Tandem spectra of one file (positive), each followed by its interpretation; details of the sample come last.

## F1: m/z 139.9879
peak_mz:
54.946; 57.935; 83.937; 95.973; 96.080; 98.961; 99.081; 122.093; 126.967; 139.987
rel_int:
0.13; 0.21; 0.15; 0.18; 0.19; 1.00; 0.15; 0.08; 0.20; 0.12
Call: Likely inorganic or metal-containing ion. Elutes at 570 s.

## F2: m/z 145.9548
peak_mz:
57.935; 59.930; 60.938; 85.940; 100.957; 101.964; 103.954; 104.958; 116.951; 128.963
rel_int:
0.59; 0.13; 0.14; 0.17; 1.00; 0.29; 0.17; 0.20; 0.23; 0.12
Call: Likely inorganic or metal-containing ion. Elutes at 570 s.

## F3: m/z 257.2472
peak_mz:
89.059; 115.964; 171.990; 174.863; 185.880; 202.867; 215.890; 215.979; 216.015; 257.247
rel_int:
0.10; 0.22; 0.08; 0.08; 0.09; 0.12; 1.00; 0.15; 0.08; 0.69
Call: Ion formula probably C16H33O2+. Elutes at 570 s.

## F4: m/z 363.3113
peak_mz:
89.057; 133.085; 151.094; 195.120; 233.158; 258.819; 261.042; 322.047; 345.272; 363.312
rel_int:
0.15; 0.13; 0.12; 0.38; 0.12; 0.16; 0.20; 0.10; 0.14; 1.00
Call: Ion formula C20H43O5+; adduct and structure open. Elutes at 571 s.

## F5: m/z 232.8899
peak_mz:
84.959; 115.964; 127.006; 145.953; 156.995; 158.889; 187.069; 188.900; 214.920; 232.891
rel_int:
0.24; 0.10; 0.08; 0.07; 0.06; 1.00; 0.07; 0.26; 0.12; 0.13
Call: Likely inorganic or metal-containing ion. A better scan would help confirm this. Elutes at 571 s.

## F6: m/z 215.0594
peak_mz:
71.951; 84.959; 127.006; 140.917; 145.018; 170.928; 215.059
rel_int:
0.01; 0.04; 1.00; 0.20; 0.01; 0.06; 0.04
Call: Formula candidates: C7H11N4O2S+ (53% of fragment height). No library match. Elutes at 574 s.

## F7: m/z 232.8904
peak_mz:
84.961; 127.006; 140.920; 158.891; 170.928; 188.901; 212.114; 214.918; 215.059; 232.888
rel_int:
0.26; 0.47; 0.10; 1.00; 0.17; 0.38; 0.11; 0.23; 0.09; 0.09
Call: Likely inorganic or metal-containing ion. Elutes at 574 s.

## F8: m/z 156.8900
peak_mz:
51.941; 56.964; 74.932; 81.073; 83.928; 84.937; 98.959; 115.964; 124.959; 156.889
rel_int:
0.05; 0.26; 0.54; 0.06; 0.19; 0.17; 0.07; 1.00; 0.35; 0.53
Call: Likely inorganic or metal-containing ion. A better scan would help confirm this. Elutes at 576 s.

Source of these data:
Sample origin: Escherichia coli
Instrument: TripleTOF 6600
Strain: W3110
Time: 24 h (stationary phase)
Data set: Multi-omics of E coli W3110 microbeMASST submission
Tags: Lipidome, Metabolome, Growth phase, E. coli W3110
MassIVE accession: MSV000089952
